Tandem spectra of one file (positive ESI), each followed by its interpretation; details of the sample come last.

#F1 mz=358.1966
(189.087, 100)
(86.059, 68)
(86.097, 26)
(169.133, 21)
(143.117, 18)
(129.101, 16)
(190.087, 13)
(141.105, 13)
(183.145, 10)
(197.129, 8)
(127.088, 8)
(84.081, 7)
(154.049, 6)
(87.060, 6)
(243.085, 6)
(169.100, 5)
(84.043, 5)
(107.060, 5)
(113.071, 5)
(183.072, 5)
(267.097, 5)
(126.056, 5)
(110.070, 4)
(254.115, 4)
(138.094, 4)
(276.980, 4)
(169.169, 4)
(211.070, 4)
Ion formula probably C16H28N3O6+. This scan alone may not settle the call. Observed at 80 s.
Fragment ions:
- 197.129 C10H17N2O2+
- 189.087 C7H13N2O4+
- 169.169 C10H21N2+
- 169.133 C9H17N2O+
- 154.049 C7H8NO3+
- 143.117 C7H15N2O+
- 126.056 C6H8NO2+
- 113.071 C5H9N2O+
- 107.060 C6H7N2+
- 86.097 C5H12N+
- 86.059 C4H8NO+
- 84.081 C5H10N+

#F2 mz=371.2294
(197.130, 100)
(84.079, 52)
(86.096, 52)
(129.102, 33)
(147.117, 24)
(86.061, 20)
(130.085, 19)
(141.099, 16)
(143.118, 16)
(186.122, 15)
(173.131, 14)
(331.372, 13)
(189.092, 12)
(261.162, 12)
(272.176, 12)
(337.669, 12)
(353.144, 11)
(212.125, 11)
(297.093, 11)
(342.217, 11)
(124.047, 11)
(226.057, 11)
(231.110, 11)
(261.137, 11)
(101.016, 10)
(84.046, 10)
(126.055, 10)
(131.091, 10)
Composition C17H31N4O5+; not identified further. Observed at 96 s.

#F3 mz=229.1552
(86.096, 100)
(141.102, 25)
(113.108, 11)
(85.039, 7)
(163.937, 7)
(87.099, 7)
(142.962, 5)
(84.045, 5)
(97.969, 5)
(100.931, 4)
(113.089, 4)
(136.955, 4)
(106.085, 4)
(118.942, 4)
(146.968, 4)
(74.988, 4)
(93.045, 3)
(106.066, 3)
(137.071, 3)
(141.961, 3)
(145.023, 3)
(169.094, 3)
Ion formula probably C11H21N2O3+. Likely class: Carboxylic acids and derivatives. Observed at 101 s.
Fragment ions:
- 141.102 C7H13N2O+ (loss of C4H8O2)
- 113.108 C6H13N2+
- 86.096 C5H12N+
- 85.039 C3H5N2O+
- 84.045 C4H6NO+

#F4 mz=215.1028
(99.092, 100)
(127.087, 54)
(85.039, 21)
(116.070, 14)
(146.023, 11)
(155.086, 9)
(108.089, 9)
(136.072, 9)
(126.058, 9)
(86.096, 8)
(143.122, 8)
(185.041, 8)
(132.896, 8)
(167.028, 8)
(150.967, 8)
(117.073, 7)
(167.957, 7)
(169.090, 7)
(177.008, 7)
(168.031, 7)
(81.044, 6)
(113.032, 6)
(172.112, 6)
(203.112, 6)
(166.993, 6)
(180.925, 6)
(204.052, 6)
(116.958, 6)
C9H15N2O4+; most likely C9H14N2O4 as [M+H]+. No structure assigned. Likely class: Carboxylic acids and derivatives. Observed at 84 s.
Fragment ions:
- 127.087 C6H11N2O+ (loss of C3H4O3)
- 116.070 C5H10NO2+ (loss of C4H5NO2)
- 99.092 C5H11N2+
- 86.096 C5H12N+
- 85.039 C3H5N2O+
- 81.044 C4H5N2+

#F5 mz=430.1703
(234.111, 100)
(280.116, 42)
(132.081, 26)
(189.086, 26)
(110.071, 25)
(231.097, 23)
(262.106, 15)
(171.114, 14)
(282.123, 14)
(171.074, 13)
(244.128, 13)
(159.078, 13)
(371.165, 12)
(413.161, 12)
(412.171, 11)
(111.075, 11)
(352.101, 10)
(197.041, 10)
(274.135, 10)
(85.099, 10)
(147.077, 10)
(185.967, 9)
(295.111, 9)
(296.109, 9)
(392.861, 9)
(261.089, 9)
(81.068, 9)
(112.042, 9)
Composition C19H28NO10+; not identified further. This scan alone may not settle the call. Observed at 83 s.

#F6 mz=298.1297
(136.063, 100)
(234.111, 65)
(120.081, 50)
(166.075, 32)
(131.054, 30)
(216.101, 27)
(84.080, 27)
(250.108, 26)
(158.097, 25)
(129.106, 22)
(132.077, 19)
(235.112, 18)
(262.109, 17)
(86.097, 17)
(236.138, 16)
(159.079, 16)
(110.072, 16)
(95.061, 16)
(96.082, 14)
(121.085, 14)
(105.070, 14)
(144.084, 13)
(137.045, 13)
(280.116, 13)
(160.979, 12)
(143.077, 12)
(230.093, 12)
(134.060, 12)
Composition C14H20NO6+; not identified further. This scan alone may not settle the call. Observed at 79 s.

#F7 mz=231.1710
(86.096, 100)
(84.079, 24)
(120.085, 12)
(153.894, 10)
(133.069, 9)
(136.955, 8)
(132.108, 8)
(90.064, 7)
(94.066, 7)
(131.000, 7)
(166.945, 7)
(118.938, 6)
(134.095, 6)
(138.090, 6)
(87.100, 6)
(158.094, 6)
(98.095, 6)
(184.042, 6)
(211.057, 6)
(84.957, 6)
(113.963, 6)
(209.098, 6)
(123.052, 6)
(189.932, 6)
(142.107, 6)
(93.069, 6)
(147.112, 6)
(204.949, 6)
Ion formula probably C11H23N2O3+. Observed at 97 s.
Fragment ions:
- 94.066 C6H8N+
- 86.096 C5H12N+

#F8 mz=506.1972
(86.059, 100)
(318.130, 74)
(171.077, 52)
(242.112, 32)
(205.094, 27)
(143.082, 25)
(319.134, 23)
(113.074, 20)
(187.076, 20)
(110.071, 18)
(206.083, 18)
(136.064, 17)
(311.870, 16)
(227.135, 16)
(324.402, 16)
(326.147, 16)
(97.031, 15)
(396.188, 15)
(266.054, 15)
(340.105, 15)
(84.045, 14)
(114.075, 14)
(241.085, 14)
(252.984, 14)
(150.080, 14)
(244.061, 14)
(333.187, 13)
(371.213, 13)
By mass alone: 143.082 C6H11N2O2+, 110.071 C5H8N3+, 84.045 C4H6NO+. Observed at 91 s.

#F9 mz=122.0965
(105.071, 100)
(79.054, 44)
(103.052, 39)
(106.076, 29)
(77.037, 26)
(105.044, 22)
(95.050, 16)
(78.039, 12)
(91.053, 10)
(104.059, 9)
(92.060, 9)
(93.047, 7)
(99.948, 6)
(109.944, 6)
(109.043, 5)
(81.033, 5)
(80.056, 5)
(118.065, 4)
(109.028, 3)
Ion formula probably C8H12N+. This scan alone may not settle the call. Observed at 86 s.
Fragment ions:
- 105.071 C8H9+ (loss of NH3)
- 91.053 C7H7+ (loss of CH5N)
- 79.054 C6H7+ (loss of C2H5N)

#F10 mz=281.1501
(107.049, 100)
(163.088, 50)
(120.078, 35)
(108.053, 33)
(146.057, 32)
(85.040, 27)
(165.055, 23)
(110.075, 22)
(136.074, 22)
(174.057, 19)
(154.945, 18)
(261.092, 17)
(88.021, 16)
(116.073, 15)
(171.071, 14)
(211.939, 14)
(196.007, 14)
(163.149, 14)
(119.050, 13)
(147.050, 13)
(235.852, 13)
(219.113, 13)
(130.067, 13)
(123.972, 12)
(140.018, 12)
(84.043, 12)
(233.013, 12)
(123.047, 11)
Composition C14H21N2O4+; not identified further. This scan alone may not settle the call. Observed at 85 s.

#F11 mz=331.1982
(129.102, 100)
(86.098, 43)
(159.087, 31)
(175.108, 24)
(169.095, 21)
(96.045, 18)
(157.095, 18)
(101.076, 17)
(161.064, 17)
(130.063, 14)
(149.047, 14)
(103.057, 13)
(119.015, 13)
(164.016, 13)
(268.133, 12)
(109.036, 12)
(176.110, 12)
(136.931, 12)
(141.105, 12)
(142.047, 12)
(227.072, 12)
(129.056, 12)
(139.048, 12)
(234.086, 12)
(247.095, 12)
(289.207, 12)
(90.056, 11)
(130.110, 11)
Ion formula probably C14H27N4O5+. This scan alone may not settle the call. Observed at 96 s.

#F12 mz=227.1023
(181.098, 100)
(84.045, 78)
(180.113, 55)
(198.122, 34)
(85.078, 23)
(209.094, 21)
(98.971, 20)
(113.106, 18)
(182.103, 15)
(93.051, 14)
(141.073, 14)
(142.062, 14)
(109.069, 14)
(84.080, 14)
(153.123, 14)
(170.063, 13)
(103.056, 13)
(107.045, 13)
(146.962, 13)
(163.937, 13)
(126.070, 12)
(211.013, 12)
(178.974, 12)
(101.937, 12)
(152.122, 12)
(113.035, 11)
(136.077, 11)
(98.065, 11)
Ion formula probably C10H15N2O4+. Some main peaks are unassigned, so the spectrum may be mixed. Observed at 90 s.

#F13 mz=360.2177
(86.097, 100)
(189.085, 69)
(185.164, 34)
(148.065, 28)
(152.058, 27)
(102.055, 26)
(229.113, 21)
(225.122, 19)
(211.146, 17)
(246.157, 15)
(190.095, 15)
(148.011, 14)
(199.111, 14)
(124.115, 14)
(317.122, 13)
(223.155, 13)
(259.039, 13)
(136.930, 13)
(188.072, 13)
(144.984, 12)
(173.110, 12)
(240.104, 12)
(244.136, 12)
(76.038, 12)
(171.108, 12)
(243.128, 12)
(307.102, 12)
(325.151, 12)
Ion formula probably C21H30NO4+. This scan alone may not settle the call. Some main peaks are unassigned, so the spectrum may be mixed. Observed at 99 s.

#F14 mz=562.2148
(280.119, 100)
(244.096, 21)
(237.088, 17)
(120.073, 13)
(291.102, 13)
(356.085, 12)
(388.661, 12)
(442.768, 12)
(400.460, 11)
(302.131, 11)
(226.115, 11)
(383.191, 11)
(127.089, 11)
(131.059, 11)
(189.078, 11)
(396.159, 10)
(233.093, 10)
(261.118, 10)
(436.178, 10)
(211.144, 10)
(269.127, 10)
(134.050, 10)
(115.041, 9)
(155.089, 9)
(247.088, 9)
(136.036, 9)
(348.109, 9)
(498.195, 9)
Ion formula probably C24H36NO14+. This scan alone may not settle the call. Observed at 82 s.
Fragment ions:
- 498.195 C23H32NO11+ (loss of CH2O2 + H2O)
- 383.191 C16H31O10+
- 302.131 C21H18O2+•
- 291.102 C19H15O3+
- 280.119 C14H18NO5+
- 244.096 C14H14NO3+
- 189.078 C11H11NO2+•

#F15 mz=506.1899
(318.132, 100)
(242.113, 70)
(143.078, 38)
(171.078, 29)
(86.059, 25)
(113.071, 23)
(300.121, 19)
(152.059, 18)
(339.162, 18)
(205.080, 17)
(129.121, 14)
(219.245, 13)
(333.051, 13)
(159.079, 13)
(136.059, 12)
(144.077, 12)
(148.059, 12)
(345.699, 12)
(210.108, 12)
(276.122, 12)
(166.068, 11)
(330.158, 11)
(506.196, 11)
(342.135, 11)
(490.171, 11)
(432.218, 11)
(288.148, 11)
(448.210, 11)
Neutral losses: C6H8O6 to 330.158. By mass alone: 113.071 C5H9N2O+. Observed at 93 s.

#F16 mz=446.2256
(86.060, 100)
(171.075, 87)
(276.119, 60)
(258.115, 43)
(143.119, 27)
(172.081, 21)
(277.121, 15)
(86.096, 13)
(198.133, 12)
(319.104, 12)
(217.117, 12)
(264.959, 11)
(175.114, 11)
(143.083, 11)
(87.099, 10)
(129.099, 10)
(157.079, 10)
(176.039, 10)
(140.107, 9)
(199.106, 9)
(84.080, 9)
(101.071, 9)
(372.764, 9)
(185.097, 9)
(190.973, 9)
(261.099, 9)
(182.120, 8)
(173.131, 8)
C18H32N5O8+; most likely C18H31N5O8 as [M+H]+. No structure assigned. This scan alone may not settle the call. Observed at 102 s.
Fragment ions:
- 319.104 C16H17NO6+•
- 276.119 C10H18N3O6+
- 217.117 C9H17N2O4+
- 185.097 C13H13O+
- 171.075 C5H9N5O2+•
- 140.107 C8H14NO+
- 101.071 C4H9N2O+
- 86.096 C5H12N+
- 86.060 C4H8NO+
- 84.080 C5H10N+

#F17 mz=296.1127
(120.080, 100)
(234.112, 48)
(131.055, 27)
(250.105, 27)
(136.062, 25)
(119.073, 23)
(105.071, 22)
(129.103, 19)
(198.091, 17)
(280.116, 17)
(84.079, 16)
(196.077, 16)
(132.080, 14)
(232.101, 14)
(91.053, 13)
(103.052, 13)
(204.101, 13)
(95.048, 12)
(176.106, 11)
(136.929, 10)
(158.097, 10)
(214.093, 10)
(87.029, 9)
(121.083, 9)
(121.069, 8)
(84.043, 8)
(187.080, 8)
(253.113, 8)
Composition C14H18NO6+; not identified further. This scan alone may not settle the call. Observed at 81 s.
Fragment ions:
- 234.112 C13H16NO3+ (loss of CH2O3)
- 198.091 C13H12NO+ (loss of CH6O5)
- 196.077 C13H10NO+
- 176.106 C11H14NO+
- 132.080 C9H10N+
- 120.080 C8H10N+
- 119.073 C8H9N+•
- 105.071 C8H9+

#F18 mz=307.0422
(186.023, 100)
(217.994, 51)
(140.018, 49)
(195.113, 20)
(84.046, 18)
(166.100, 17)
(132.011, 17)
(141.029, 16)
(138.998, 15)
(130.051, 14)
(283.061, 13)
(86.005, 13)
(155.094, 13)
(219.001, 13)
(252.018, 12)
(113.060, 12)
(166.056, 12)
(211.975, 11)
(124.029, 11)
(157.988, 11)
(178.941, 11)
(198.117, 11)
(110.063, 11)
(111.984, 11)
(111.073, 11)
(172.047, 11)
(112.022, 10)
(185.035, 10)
C10H15N2O5S2+; most likely C10H14N2O5S2 as [M+H]+. No structure assigned. This scan alone may not settle the call. Observed at 94 s.
Fragment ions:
- 217.994 C7H8NO3S2+ (loss of C3H7NO2)
- 195.113 C10H15N2O2+
- 186.023 C7H8NO3S+
- 166.100 C10H14O2+•
- 166.056 C8H10N2S+•
- 141.029 C5H5N2O3+
- 132.011 C4H6NO2S+
- 113.060 C6H9O2+
- 112.022 C5H6NS+
- 111.984 C4H2NOS+

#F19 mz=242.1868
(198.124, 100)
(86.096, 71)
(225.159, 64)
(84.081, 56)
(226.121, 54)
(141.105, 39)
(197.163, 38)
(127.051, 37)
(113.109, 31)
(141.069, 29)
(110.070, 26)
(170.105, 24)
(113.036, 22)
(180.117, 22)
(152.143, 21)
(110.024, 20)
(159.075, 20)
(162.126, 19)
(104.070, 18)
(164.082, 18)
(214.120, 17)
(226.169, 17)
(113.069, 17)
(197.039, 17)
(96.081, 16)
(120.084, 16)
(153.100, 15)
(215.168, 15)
Ion formula probably C12H24N3O2+. Observed at 79 s.

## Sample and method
Organism: Catabacter hongkongensis
Mass spectrometer: maXis
Study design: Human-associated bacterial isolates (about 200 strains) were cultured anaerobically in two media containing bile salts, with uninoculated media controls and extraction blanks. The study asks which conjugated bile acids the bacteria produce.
Extract: methanol
Time: 72 h anaerobic incubation
Strain: Catabacter hongkongensis AB8_9
Material: bacterial culture
Medium: fecal culture medium with bile salts
Method: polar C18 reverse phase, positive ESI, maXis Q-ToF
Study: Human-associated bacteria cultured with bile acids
